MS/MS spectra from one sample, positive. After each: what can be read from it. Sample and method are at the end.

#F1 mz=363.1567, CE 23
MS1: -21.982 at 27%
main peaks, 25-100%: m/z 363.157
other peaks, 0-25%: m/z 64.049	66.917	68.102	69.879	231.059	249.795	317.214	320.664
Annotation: Tentative composition C21H24NaO4+. This ion alone may not settle the call. Retention time: 1143 s.

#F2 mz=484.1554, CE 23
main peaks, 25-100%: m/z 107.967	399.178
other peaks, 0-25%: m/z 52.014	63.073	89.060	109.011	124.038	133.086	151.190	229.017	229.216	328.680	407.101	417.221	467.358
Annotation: Unknown. The spectrum may be mixed. Retention time: 1144 s.

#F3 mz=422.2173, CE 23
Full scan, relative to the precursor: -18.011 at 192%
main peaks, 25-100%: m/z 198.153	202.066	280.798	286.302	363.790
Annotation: Tentative composition C22H32NO7+. This scan alone may not settle the call. Much of the strong signal is not assigned to this ion. Retention time: 1145 s.

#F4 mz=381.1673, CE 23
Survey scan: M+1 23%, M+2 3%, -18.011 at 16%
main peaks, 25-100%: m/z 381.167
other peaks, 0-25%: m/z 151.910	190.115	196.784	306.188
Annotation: Tentative composition C21H26NaO5+. This ion alone may not settle the call. Retention time: 1146 s.

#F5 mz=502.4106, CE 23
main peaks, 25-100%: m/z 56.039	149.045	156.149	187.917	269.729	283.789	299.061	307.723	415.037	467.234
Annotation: Reads as siloxane background ion. This scan alone may not settle the call. Estimated probability 0.93. The spectrum may be mixed. Retention time: 1146 s.

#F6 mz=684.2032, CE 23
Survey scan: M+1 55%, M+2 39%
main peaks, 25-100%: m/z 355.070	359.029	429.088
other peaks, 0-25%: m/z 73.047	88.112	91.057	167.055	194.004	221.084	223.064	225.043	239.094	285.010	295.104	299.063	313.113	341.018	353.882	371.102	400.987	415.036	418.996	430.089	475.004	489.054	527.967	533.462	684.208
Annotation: Reads as siloxane background ion. Estimated probability 0.95. Retention time: 1146 s.

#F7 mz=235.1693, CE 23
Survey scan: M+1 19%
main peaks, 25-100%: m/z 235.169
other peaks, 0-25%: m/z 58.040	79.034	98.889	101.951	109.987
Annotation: Tentative composition C15H23O2+. This scan alone may not settle the call. Retention time: 1146 s.

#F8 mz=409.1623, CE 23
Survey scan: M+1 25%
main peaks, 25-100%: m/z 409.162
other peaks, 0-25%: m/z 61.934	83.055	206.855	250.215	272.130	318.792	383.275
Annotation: Tentative composition C22H26NaO6+. This ion alone may not settle the call. Retention time: 1147 s.

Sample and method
Species: Homo sapiens
Acquired on: Thermo Orbitrap Exploris 240
Study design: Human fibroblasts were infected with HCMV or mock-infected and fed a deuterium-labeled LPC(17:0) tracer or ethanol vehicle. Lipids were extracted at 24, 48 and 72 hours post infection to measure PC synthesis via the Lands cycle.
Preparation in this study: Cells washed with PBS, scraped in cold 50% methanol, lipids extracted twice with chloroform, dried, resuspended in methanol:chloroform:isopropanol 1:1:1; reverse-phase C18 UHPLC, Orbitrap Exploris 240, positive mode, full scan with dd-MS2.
Material: cultured fibroblast cells
Treatment: HCMV infection (TB40/E-GFP)
Time: 24 hours post infection
Strain: HFF-hTERT fibroblasts
Project: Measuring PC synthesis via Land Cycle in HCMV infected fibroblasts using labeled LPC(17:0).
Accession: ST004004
